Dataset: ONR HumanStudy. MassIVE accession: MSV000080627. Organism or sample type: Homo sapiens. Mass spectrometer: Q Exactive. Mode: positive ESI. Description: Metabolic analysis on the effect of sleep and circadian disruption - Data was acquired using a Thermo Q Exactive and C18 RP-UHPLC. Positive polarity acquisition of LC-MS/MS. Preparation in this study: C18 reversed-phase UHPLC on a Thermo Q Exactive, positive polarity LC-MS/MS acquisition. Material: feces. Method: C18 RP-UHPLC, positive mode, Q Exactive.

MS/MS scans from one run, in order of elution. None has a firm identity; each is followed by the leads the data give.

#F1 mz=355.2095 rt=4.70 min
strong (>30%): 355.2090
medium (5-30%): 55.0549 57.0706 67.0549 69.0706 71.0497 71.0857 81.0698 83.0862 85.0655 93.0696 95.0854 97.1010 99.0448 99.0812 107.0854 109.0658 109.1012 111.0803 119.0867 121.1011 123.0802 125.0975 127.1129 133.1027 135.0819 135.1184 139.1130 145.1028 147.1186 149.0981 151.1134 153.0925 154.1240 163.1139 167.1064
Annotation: C19H31O6+; most likely C19H30O6 as [M+H]+. No structure assigned. This scan alone may not settle the call. Estimated probability 0.81.
Assigned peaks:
355.2090: C19H31O6+ (precursor)
167.1064: C10H15O2+
127.1129: C8H15O+
121.1011: C9H13+
119.0867: C9H11+
111.0803: C7H11O+
109.1012: C8H13+
109.0658: C7H9O+
107.0854: C8H11+
99.0812: C6H11O+
99.0448: C5H7O2+
97.1010: C7H13+
95.0854: C7H11+
93.0696: C7H9+
85.0655: C5H9O+
83.0862: C6H11+
81.0698: C6H9+
71.0857: C5H11+
71.0497: C4H7O+
69.0706: C5H9+
67.0549: C5H7+
57.0706: C4H9+
55.0549: C4H7+

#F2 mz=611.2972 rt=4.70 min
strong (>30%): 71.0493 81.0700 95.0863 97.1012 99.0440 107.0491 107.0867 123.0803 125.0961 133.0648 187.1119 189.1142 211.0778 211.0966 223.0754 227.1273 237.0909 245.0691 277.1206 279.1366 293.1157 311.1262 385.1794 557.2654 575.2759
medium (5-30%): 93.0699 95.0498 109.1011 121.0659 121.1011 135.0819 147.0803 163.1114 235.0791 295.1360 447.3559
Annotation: Ion formula probably C29H48NaO12+.
Assigned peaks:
295.1360: C12H23O8+
237.0909: C16H13O2+
227.1273: C12H19O4+
223.0754: C15H11O2+
211.0966: C11H15O4+
187.1119: C13H15O+
163.1114: C11H15O+
147.0803: C10H11O+
133.0648: C9H9O+
121.1011: C9H13+
121.0659: C8H9O+
109.1011: C8H13+
107.0867: C8H11+
107.0491: C7H7O+
99.0440: C5H7O2+
97.1012: C7H13+
95.0863: C7H11+
95.0498: C6H7O+
93.0699: C7H9+
81.0700: C6H9+
71.0493: C4H7O+

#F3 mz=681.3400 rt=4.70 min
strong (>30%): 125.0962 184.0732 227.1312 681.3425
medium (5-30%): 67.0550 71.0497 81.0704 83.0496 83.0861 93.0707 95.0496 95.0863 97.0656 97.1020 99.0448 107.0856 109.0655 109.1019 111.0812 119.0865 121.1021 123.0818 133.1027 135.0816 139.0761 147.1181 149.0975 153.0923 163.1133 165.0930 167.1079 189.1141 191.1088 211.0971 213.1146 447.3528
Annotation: By mass alone: 167.1079 C10H15O2+, 135.0816 C9H11O+, 121.1021 C9H13+, 119.0865 C9H11+, 111.0812 C7H11O+, 109.1019 C8H13+, 109.0655 C7H9O+, 107.0856 C8H11+, 99.0448 C5H7O2+, 97.1020 C7H13+, 97.0656 C6H9O+, 95.0863 C7H11+, 93.0707 C7H9+, 83.0861 C6H11+, 81.0704 C6H9+, 67.0550 C5H7+. Formula: undetermined. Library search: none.

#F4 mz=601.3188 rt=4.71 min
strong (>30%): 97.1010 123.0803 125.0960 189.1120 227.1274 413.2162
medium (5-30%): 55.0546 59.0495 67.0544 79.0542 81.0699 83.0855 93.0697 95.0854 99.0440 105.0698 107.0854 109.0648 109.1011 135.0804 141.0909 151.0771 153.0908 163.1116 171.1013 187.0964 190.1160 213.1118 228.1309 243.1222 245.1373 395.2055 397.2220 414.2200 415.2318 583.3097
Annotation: C30H49O12+; most likely C30H48O12 as [M+H]+. No structure assigned. This scan alone may not settle the call. Estimated probability 0.84.
Assigned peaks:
583.3097: C30H47O11+ (loss of H2O)
415.2318: C21H35O8+
413.2162: C21H33O8+
397.2220: C21H33O7+
395.2055: C21H31O7+
245.1373: C12H21O5+
243.1222: C12H19O5+
227.1274: C12H19O4+
213.1118: C11H17O4+
189.1120: C9H17O4+
187.0964: C9H15O4+
171.1013: C9H15O3+
163.1116: C11H15O+
153.0908: C9H13O2+
141.0909: C8H13O2+
135.0804: C9H11O+
109.1011: C8H13+
109.0648: C7H9O+
107.0854: C8H11+
105.0698: C8H9+
99.0440: C5H7O2+
97.1010: C7H13+
95.0854: C7H11+
93.0697: C7H9+
83.0855: C6H11+
81.0699: C6H9+
79.0542: C6H7+
67.0544: C5H7+
59.0495: C3H7O+
55.0546: C4H7+

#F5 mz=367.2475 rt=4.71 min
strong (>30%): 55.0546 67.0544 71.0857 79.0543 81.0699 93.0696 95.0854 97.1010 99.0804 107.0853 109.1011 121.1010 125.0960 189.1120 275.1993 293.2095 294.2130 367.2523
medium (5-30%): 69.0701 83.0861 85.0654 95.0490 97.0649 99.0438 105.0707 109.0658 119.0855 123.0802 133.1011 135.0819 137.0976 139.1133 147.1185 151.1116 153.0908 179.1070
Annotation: Tentative formulas, best first: C21H35O5+ 0.73. Assuming C21H35O5+: fragments: 293.2095 C18H29O3+, 275.1993 C18H27O2+, 189.1120 C9H17O4+, 179.1070 C11H15O2+, 153.0908 C9H13O2+, 151.1116 C10H15O+, 133.1011 C10H13+, 121.1010 C9H13+, 119.0855 C9H11+, 109.1011 C8H13+, 109.0658 C7H9O+, 107.0853 C8H11+, 105.0707 C8H9+, 99.0804 C6H11O+, 99.0438 C5H7O2+, 97.1010 C7H13+, 97.0649 C6H9O+, 95.0854 C7H11+, 95.0490 C6H7O+, 93.0696 C7H9+, 85.0654 C5H9O+, 83.0861 C6H11+, 81.0699 C6H9+, 79.0543 C6H7+, 71.0857 C5H11+, 69.0701 C5H9+, 67.0544 C5H7+, 55.0546 C4H7+. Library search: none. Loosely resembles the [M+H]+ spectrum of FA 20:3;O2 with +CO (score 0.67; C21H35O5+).

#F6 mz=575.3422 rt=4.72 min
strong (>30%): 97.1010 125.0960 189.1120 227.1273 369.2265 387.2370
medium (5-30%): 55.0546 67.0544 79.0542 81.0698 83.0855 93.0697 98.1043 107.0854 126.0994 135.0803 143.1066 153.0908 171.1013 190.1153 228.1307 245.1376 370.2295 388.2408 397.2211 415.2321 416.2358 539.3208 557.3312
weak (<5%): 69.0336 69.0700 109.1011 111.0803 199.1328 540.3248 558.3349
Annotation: Ion formula probably C29H51O11+.
Assigned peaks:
557.3312: C29H49O10+ (loss of H2O)
539.3208: C29H47O9+ (loss of 2 H2O)
415.2321: C21H35O8+
397.2211: C21H33O7+
387.2370: C20H35O7+
369.2265: C20H33O6+
245.1376: C12H21O5+
227.1273: C12H19O4+
189.1120: C9H17O4+
171.1013: C9H15O3+
153.0908: C9H13O2+
143.1066: C8H15O2+
135.0803: C9H11O+
109.1011: C8H13+
107.0854: C8H11+
97.1010: C7H13+
93.0697: C7H9+
83.0855: C6H11+
81.0698: C6H9+
79.0542: C6H7+
69.0336: C4H5O+
67.0544: C5H7+
55.0546: C4H7+

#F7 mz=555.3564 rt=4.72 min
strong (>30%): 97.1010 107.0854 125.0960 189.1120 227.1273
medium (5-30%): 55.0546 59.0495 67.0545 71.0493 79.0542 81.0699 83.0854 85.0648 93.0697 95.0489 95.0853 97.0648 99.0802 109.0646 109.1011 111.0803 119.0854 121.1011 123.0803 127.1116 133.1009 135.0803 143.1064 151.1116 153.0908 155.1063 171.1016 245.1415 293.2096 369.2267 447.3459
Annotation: By mass alone: 133.1009 C10H13+, 121.1011 C9H13+, 119.0854 C9H11+, 109.1011 C8H13+, 107.0854 C8H11+, 97.1010 C7H13+, 95.0853 C7H11+, 93.0697 C7H9+, 83.0854 C6H11+, 81.0699 C6H9+, 79.0542 C6H7+, 67.0545 C5H7+, 59.0495 C3H7O+, 55.0546 C4H7+. Formula: undetermined. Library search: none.

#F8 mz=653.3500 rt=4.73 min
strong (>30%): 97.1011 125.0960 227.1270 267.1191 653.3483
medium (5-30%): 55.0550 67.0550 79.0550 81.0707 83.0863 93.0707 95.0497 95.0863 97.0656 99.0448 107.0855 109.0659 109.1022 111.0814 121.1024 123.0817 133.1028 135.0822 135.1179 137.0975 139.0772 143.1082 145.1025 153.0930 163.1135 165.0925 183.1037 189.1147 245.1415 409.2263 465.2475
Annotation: Ion formula probably C32H54NaO12+. Estimated probability 0.59.
Assigned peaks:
653.3483: C32H54NaO12+ (precursor)
267.1191: C12H20NaO5+
135.1179: C10H15+
121.1024: C9H13+
111.0814: C7H11O+
109.1022: C8H13+
109.0659: C7H9O+
107.0855: C8H11+
99.0448: C5H7O2+
97.1011: C7H13+
97.0656: C6H9O+
95.0863: C7H11+
95.0497: C6H7O+
93.0707: C7H9+
83.0863: C6H11+
81.0707: C6H9+
79.0550: C6H7+
67.0550: C5H7+
55.0550: C4H7+

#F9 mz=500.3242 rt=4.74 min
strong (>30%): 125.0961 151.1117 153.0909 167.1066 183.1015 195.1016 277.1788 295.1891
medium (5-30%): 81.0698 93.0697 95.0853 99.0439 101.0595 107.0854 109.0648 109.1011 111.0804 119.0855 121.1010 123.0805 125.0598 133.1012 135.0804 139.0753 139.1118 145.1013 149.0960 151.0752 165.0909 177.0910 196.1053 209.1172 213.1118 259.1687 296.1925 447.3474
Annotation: C26H46NO8+; most likely C26H42O8 as [M+NH4]+. No structure assigned. This scan alone may not settle the call. Estimated probability 0.84.
Assigned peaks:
295.1891: C17H27O4+
277.1788: C17H25O3+
259.1687: C17H23O2+
213.1118: C11H17O4+
209.1172: C12H17O3+
195.1016: C11H15O3+
183.1015: C10H15O3+
177.0910: C11H13O2+
167.1066: C10H15O2+
165.0909: C10H13O2+
153.0909: C9H13O2+
151.1117: C10H15O+
151.0752: C9H11O2+
149.0960: C10H13O+
145.1013: C11H13+
139.1118: C9H15O+
139.0753: C8H11O2+
135.0804: C9H11O+
133.1012: C10H13+
125.0598: C7H9O2+
121.1010: C9H13+
119.0855: C9H11+
111.0804: C7H11O+
109.1011: C8H13+
109.0648: C7H9O+
107.0854: C8H11+
101.0595: C5H9O2+
99.0439: C5H7O2+
95.0853: C7H11+
93.0697: C7H9+
81.0698: C6H9+

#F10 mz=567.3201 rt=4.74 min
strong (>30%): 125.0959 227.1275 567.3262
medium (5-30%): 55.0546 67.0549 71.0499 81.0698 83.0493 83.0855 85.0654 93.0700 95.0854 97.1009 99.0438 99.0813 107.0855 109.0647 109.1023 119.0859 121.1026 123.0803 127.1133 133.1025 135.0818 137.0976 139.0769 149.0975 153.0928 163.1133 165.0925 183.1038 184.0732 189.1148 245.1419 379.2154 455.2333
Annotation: By mass alone: 119.0859 C9H11+, 109.1023 C8H13+, 107.0855 C8H11+, 99.0813 C6H11O+, 97.1009 C7H13+, 95.0854 C7H11+, 93.0700 C7H9+, 85.0654 C5H9O+, 83.0855 C6H11+, 81.0698 C6H9+, 71.0499 C4H7O+, 67.0549 C5H7+, 55.0546 C4H7+. Formula: undetermined. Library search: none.

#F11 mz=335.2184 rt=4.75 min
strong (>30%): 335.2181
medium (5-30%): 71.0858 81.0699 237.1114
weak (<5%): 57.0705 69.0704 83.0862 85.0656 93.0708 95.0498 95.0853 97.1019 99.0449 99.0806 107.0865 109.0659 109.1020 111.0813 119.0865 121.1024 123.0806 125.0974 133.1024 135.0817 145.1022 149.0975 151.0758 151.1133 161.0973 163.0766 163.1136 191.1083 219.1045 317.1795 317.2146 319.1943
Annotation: C18H32NaO4+; most likely C18H32O4 as [M+Na]+. No structure assigned. This scan alone may not settle the call. Estimated probability 0.90.
Assigned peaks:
335.2181: C18H32NaO4+ (precursor)
237.1114: C11H18NaO4+ (loss of C7H14)
161.0973: C11H13O+
151.0758: C9H11O2+
145.1022: C11H13+
133.1024: C10H13+
121.1024: C9H13+
119.0865: C9H11+
111.0813: C7H11O+
109.1020: C8H13+
109.0659: C7H9O+
107.0865: C8H11+
99.0806: C6H11O+
99.0449: C5H7O2+
97.1019: C7H13+
95.0853: C7H11+
95.0498: C6H7O+
93.0708: C7H9+
85.0656: C5H9O+
83.0862: C6H11+
81.0699: C6H9+
71.0858: C5H11+
69.0704: C5H9+
57.0705: C4H9+

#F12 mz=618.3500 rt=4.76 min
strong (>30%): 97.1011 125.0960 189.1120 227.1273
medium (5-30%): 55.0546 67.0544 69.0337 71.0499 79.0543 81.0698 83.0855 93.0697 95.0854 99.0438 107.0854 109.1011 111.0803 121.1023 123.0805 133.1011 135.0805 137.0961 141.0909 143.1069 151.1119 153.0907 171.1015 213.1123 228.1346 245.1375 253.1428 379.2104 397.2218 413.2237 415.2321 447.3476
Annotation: By mass alone: 133.1011 C10H13+, 121.1023 C9H13+, 109.1011 C8H13+, 107.0854 C8H11+, 97.1011 C7H13+, 95.0854 C7H11+, 93.0697 C7H9+, 83.0855 C6H11+, 81.0698 C6H9+, 79.0543 C6H7+, 71.0499 C4H7O+, 67.0544 C5H7+, 55.0546 C4H7+. Tentative formulas, best first: C30H52NO12+ 0.10. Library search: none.

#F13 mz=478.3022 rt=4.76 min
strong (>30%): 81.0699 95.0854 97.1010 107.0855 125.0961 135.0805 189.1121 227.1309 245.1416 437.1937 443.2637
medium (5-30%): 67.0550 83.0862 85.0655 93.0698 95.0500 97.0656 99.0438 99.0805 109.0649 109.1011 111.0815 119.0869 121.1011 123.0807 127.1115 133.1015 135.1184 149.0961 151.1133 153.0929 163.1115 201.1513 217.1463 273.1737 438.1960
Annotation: Ion formula probably C23H44NO9+. Estimated probability 0.81.
Assigned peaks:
443.2637: C23H39O8+ (loss of H2O + NH3)
189.1121: C9H17O4+
163.1115: C11H15O+
149.0961: C10H13O+
135.0805: C9H11O+
133.1015: C10H13+
127.1115: C8H15O+
121.1011: C9H13+
111.0815: C7H11O+
109.1011: C8H13+
109.0649: C7H9O+
107.0855: C8H11+
99.0805: C6H11O+
99.0438: C5H7O2+
97.1010: C7H13+
97.0656: C6H9O+
95.0854: C7H11+
95.0500: C6H7O+
93.0698: C7H9+
85.0655: C5H9O+
83.0862: C6H11+
81.0699: C6H9+
67.0550: C5H7+

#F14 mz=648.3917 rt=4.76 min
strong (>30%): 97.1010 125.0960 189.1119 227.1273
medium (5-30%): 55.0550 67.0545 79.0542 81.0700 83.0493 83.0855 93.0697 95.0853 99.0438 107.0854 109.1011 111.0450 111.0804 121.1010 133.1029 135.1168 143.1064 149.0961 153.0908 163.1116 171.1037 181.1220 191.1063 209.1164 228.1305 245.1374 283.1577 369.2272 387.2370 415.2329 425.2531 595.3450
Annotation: Ion formula probably C32H58NO12+.
Assigned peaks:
595.3450: C32H51O10+ (loss of 2 H2O + NH3)
425.2531: C23H37O7+
415.2329: C21H35O8+
387.2370: C20H35O7+
369.2272: C20H33O6+
245.1374: C12H21O5+
227.1273: C12H19O4+
209.1164: C12H17O3+
191.1063: C12H15O2+
189.1119: C9H17O4+
181.1220: C11H17O2+
163.1116: C11H15O+
153.0908: C9H13O2+
149.0961: C10H13O+
143.1064: C8H15O2+
135.1168: C10H15+
121.1010: C9H13+
111.0804: C7H11O+
111.0450: C6H7O2+
109.1011: C8H13+
107.0854: C8H11+
99.0438: C5H7O2+
97.1010: C7H13+
95.0853: C7H11+
93.0697: C7H9+
83.0855: C6H11+
83.0493: C5H7O+
81.0700: C6H9+
79.0542: C6H7+
67.0545: C5H7+
55.0550: C4H7+

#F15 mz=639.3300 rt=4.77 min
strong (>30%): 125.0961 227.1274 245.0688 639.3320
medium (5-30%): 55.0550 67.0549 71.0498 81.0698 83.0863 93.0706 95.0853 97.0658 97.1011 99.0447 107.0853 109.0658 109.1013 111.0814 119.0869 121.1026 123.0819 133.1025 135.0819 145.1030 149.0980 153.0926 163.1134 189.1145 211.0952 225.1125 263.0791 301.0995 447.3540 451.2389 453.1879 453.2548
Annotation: Ion formula probably C31H52NaO12+.
Assigned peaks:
639.3320: C31H52NaO12+ (precursor)
227.1274: C12H19O4+
225.1125: C12H17O4+
111.0814: C7H11O+
109.1013: C8H13+
109.0658: C7H9O+
107.0853: C8H11+
99.0447: C5H7O2+
97.1011: C7H13+
97.0658: C6H9O+
95.0853: C7H11+
93.0706: C7H9+
83.0863: C6H11+
81.0698: C6H9+
71.0498: C4H7O+
67.0549: C5H7+
55.0550: C4H7+

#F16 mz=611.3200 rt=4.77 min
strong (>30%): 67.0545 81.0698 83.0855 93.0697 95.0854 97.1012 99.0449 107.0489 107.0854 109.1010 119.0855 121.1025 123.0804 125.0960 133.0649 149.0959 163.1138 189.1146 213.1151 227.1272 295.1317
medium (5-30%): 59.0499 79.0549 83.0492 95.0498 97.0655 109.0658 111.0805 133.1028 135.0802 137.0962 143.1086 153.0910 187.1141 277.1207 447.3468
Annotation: By mass alone: 119.0855 C9H11+, 109.1010 C8H13+, 109.0658 C7H9O+, 107.0854 C8H11+, 99.0449 C5H7O2+, 97.1012 C7H13+, 97.0655 C6H9O+, 95.0854 C7H11+, 95.0498 C6H7O+, 93.0697 C7H9+, 83.0855 C6H11+, 81.0698 C6H9+, 79.0549 C6H7+, 67.0545 C5H7+, 59.0499 C3H7O+. Formula: undetermined. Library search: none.
